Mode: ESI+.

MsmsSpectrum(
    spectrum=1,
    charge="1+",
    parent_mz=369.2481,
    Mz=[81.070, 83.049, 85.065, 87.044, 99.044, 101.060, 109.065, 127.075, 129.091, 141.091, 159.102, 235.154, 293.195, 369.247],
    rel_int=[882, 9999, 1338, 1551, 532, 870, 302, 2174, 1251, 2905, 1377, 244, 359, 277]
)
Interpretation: Fragments with one fitting formula: 159.102 C8H15O3+, 141.091 C8H13O2+, 129.091 C7H13O2+, 127.075 C7H11O2+, 101.060 C5H9O2+, 99.044 C5H7O2+, 87.044 C4H7O2+, 85.065 C5H9O+, 83.049 C5H7O+, 81.070 C6H9+. Retention time: 8 s.

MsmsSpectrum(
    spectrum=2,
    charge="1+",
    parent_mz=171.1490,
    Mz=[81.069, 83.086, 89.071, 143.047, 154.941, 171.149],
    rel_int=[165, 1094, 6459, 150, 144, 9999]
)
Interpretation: Fragments with one fitting formula: 89.071 C3H9N2O+, 83.086 C6H11+. Retention time: 10 s.

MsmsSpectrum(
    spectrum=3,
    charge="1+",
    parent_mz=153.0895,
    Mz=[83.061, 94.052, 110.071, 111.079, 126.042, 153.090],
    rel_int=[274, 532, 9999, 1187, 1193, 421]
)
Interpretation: Fragments with one fitting formula: 110.071 C5H8N3+. Often a marker: 110.071 (histidine immonium); isomers are possible. Retention time: 27 s.

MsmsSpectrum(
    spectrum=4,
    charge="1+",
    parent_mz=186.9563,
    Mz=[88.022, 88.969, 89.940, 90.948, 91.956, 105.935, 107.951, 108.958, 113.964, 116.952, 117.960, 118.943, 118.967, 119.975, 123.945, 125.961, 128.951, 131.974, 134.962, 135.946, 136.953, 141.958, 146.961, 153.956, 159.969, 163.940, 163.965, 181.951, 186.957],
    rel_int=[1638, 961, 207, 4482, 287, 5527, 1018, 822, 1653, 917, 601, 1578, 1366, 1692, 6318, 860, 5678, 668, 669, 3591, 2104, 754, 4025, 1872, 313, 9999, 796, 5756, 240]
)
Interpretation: Likely inorganic or metal-containing ion. Retention time: 32 s.

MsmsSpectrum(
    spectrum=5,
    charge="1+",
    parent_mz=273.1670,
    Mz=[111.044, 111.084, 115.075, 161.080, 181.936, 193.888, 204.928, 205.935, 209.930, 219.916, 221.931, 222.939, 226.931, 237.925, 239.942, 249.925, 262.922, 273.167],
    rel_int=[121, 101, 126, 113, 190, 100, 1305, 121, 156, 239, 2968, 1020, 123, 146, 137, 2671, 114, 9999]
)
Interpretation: Likely inorganic or metal-containing ion. Retention time: 32 s.

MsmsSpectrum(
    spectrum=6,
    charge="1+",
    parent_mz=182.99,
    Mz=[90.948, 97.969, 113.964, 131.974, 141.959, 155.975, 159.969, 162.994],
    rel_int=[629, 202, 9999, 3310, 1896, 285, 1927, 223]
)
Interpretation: Likely inorganic or metal-containing ion. Retention time: 32 s.

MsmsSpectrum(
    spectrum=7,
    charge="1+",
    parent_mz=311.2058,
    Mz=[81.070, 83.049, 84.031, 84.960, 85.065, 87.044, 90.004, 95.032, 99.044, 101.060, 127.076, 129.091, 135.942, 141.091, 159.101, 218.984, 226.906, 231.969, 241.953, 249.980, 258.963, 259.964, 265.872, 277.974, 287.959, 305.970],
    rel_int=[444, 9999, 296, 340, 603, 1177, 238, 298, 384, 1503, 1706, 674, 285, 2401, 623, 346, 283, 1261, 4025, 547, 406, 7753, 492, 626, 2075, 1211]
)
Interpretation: Fragments with one fitting formula: 141.091 C8H13O2+, 129.091 C7H13O2+, 127.076 C7H11O2+, 101.060 C5H9O2+, 87.044 C4H7O2+, 85.065 C5H9O+, 83.049 C5H7O+. Retention time: 33 s.

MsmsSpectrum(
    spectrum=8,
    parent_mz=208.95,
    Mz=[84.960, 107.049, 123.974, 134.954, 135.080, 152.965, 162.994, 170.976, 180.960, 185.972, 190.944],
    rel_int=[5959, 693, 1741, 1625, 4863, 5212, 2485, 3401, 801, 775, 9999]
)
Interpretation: Likely inorganic or metal-containing ion. Retention time: 34 s.

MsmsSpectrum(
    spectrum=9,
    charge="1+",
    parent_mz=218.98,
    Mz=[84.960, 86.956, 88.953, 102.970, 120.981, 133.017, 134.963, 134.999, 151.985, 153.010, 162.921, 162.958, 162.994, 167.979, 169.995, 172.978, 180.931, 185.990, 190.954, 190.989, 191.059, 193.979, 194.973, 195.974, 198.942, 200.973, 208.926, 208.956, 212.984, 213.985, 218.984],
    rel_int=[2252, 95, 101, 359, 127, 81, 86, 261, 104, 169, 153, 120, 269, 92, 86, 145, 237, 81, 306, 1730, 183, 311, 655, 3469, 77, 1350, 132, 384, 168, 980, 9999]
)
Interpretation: Likely inorganic or metal-containing ion. Retention time: 34 s.

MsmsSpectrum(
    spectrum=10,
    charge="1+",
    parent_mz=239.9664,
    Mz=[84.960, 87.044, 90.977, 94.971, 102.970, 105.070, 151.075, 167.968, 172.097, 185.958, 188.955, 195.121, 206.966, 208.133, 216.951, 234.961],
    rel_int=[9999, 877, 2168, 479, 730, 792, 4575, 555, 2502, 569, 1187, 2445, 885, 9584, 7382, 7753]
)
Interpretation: Likely inorganic or metal-containing ion. This scan alone may not settle the call. Retention time: 36 s.

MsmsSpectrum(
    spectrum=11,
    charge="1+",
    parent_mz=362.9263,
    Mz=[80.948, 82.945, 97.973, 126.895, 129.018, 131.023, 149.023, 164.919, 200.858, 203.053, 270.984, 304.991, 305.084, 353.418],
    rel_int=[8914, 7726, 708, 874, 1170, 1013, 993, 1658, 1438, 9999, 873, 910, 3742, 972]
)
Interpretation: Likely inorganic or metal-containing ion. Retention time: 37 s.

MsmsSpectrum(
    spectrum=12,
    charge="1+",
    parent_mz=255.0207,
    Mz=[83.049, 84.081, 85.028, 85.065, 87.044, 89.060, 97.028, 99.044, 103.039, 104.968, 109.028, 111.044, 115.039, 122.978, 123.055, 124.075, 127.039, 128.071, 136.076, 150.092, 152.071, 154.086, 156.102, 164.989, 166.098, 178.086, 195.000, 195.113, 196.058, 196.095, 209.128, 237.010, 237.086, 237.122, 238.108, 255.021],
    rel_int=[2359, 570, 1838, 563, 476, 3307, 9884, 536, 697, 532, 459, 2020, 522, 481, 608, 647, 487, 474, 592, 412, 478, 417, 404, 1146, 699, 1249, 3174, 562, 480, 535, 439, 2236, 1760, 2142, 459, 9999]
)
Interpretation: Fragments with one fitting formula: 103.039 C4H7O3+. Retention time: 39 s.

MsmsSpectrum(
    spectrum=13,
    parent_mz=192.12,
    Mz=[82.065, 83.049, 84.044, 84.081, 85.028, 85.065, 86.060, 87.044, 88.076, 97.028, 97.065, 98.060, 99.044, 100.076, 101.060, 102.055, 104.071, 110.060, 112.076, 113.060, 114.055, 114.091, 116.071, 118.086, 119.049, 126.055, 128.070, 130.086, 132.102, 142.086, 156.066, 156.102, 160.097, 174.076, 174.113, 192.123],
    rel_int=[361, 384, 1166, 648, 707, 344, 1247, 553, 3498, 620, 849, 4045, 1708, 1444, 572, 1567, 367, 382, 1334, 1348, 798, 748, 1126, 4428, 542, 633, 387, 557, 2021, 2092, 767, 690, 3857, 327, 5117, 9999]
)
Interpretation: Fragments with one fitting formula: 118.086 C5H12NO2+, 116.071 C5H10NO2+. Retention time: 40 s.

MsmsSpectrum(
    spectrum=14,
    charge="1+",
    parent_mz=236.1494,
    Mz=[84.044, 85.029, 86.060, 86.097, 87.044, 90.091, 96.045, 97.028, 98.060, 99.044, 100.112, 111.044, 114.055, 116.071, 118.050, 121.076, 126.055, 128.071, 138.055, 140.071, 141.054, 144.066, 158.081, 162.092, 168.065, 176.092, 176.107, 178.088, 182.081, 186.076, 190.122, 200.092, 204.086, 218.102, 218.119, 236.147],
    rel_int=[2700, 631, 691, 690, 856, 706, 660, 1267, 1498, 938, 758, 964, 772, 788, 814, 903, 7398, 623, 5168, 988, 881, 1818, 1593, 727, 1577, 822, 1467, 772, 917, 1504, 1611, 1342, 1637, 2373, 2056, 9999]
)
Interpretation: Fragments with one fitting formula: 121.076 C7H9N2+, 118.050 C4H8NO3+, 116.071 C5H10NO2+, 100.112 C6H14N+, 90.091 C4H12NO+, 87.044 C4H7O2+, 86.097 C5H12N+, 86.060 C4H8NO+. Retention time: 40 s.

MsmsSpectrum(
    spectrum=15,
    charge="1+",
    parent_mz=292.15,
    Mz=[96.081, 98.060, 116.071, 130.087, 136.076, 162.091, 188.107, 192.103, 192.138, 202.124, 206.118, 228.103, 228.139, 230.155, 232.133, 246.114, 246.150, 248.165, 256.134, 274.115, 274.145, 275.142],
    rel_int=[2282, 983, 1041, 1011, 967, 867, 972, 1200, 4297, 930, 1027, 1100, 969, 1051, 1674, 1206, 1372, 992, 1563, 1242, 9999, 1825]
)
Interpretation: Fragments with one fitting formula: 136.076 C8H10NO+, 130.087 C6H12NO2+, 116.071 C5H10NO2+, 98.060 C5H8NO+, 96.081 C6H10N+. Retention time: 42 s.

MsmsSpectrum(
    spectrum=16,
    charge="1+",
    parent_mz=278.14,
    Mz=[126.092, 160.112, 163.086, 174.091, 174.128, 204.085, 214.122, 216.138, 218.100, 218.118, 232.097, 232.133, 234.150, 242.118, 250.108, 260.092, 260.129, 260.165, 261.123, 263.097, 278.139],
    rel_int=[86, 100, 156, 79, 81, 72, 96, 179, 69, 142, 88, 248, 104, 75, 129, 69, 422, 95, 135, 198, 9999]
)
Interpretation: Fragments with one fitting formula: 174.128 C12H16N+, 160.112 C11H14N+, 126.092 C7H12NO+. Retention time: 42 s.

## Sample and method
Source given for the study: environmental samples
Acquired on: Q Exactive
Preparation in this study: Dissolved organic matter extracted by solid phase extraction (PPL); untargeted LC-MS/MS on a Q Exactive.
Extract: solid phase extraction PPL
Material: coral reef dissolved organic matter (PPL extract)
Setting: coral reef incubation experiment
Study: Coral reef DOM - REACTOME Hawaii 2017
Tags: Coral, Incubation, Marine DOM
